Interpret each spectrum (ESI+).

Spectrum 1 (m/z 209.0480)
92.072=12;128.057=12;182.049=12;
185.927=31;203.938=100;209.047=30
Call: Likely calcium adduct ion: CaC9H13O3+. This scan alone may not settle the call. Retention time: 87 s.

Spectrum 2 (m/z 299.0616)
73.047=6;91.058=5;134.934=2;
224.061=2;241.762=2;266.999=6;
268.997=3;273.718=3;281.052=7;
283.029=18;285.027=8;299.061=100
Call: Reads as metal adduct ion. Retention time: 82 s.

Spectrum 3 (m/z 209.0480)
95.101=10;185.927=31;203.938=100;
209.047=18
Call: Likely calcium adduct ion: CaC9H13O3+. This scan alone may not settle the call. Retention time: 81 s.

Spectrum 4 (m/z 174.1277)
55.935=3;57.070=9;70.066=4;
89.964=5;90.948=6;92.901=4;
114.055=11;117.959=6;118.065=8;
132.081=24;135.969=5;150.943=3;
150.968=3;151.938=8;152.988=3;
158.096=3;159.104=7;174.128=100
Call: Composition C12H16N+; not identified further. Retention time: 81 s.

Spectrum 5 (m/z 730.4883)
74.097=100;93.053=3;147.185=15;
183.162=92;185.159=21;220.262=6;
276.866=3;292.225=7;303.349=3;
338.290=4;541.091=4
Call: Low-mass fragments fit 74.097 C4H12N+. Tentative formulas, best first: C42H68NO9+ 0.39. Retention time: 81 s.

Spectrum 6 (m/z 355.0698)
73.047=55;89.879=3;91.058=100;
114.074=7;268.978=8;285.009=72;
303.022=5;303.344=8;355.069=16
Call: Reads as siloxane background ion. Retention time: 84 s.

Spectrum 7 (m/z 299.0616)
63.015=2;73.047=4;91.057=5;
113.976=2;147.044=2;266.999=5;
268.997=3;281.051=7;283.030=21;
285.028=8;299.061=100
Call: Reads as metal adduct ion. Retention time: 88 s.

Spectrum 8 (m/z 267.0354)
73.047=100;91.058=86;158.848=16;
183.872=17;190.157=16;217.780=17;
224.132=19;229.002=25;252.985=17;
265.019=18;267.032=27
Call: Reads as siloxane background ion. This scan alone may not settle the call. Retention time: 92 s.

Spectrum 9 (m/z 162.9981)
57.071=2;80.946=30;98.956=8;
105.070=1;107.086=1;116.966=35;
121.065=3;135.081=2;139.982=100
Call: Reads as inorganic or metal-containing ion. Retention time: 89 s.

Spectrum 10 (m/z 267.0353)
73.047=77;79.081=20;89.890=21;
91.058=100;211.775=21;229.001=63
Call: Reads as siloxane background ion. This scan alone may not settle the call. Retention time: 86 s.

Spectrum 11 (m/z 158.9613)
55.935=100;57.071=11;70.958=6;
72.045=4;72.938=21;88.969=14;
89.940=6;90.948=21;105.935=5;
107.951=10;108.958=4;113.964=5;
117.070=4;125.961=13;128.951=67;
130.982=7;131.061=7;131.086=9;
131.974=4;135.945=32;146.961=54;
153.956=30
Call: Reads as inorganic or metal-containing ion. Retention time: 81 s.

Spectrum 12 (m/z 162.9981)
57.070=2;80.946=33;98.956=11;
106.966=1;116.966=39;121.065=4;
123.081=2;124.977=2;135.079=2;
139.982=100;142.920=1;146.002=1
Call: Reads as inorganic or metal-containing ion. Retention time: 84 s.

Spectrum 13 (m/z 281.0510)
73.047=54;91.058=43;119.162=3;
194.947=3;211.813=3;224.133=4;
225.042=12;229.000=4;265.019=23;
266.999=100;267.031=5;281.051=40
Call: Reads as siloxane background ion. Retention time: 87 s.

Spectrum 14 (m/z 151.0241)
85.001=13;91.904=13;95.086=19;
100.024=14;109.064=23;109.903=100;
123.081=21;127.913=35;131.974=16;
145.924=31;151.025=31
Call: Reads as inorganic or metal-containing ion. This scan alone may not settle the call. Retention time: 86 s.

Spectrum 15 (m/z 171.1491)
55.055=10 "C4H7+";72.045=76 "C3H6NO+ (loss of C6H13N)";82.934=3;
83.086=23 "C6H11+ (loss of C3H8N2O)";88.953=2;89.071=100 "C3H9N2O+ (loss of C6H10)";
129.934=3;141.970=9;147.945=2;
148.977=3;171.149=79 "C9H19N2O+ (precursor)"
Call: Ion C9H19N2O+, likely [M+H]+ of C9H18N2O; structure open. Retention time: 88 s.
Ranked candidates for C9H18N2O [M+H]+: 3-Cyclohexyl-1,1-dimethylurea, CN(C)C(=O)NC1CCCCC1: 28%; something else: 72%

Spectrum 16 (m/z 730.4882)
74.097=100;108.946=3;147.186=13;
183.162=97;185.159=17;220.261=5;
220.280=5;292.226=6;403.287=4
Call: Low-mass fragments fit 74.097 C4H12N+. Tentative formulas, best first: C42H68NO9+ 0.30. Retention time: 86 s.

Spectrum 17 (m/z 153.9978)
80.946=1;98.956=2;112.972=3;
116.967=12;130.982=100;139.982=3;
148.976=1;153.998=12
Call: Reads as inorganic or metal-containing ion. Retention time: 88 s.

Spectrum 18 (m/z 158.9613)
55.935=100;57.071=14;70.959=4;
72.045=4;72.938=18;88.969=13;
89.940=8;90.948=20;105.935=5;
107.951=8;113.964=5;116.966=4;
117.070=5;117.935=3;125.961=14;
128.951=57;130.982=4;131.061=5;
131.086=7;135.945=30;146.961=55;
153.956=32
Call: Reads as inorganic or metal-containing ion. Retention time: 87 s.

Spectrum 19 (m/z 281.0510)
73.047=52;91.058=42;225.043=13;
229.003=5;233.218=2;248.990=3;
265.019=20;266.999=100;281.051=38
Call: Reads as siloxane background ion. Retention time: 80 s.

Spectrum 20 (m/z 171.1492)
55.055=8 "C4H7+";69.071=3;70.943=3;
72.045=81 "C3H6NO+ (loss of C6H13N)";82.934=5;83.086=21 "C6H11+ (loss of C3H8N2O)";
88.953=4;89.071=100 "C3H9N2O+ (loss of C6H10)";128.887=2;
141.959=2;141.970=11;147.944=3;
147.956=3;148.978=2;171.149=86 "C9H19N2O+ (precursor)"
Call: Ion C9H19N2O+, likely [M+H]+ of C9H18N2O; structure open. Retention time: 82 s.
Ranked candidates for C9H18N2O [M+H]+: 3-Cyclohexyl-1,1-dimethylurea, CN(C)C(=O)NC1CCCCC1: 28%; something else: 72%

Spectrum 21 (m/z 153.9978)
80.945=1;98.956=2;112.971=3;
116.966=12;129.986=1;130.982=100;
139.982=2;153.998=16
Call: Reads as inorganic or metal-containing ion. Retention time: 82 s.

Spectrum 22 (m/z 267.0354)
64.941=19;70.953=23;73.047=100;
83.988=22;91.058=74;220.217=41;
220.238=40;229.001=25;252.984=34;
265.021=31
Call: Reads as siloxane background ion. This scan alone may not settle the call. Retention time: 81 s.

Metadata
MS platform: Q Exactive HF
Run type: blank
Title: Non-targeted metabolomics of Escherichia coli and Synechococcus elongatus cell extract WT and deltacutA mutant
